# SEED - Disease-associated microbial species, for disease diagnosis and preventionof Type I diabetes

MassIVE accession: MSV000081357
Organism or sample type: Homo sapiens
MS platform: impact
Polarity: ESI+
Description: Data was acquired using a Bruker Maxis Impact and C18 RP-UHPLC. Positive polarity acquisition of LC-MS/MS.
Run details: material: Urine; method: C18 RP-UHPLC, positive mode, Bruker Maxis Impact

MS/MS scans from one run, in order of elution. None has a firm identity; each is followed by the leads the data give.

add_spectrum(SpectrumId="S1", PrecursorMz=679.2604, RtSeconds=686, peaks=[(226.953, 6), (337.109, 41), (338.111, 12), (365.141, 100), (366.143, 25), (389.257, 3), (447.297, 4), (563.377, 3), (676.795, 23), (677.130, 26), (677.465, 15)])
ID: No formula scored well. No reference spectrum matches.

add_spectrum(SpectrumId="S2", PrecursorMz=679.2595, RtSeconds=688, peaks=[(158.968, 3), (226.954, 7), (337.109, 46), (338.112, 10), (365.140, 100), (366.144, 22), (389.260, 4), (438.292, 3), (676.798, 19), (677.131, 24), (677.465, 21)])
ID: No formula scored well. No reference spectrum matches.

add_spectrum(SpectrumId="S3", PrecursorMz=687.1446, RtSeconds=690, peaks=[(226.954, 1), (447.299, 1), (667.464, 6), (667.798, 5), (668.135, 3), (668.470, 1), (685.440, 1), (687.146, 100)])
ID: Likely inorganic or metal-containing ion. A better scan would help confirm this.

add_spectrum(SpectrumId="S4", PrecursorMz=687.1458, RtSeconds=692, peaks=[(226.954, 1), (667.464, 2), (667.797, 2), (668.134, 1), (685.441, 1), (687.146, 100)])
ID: Likely inorganic or metal-containing ion. A better scan would help confirm this.

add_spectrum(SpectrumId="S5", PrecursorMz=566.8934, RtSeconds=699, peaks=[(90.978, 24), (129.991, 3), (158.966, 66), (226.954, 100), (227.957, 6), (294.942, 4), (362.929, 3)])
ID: Likely inorganic or metal-containing ion.

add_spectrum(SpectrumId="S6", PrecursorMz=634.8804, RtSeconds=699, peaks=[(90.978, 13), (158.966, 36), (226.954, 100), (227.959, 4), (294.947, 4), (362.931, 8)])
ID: Likely inorganic or metal-containing ion.

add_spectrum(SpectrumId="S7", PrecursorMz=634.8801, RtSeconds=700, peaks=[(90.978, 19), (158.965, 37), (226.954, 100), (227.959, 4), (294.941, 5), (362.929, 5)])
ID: Likely inorganic or metal-containing ion.

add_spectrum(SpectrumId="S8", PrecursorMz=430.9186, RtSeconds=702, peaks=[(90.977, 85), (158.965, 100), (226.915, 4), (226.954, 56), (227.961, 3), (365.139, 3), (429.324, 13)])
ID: Probably not a sample metabolite as such: salt cluster ion, C6H6O12Na7+.
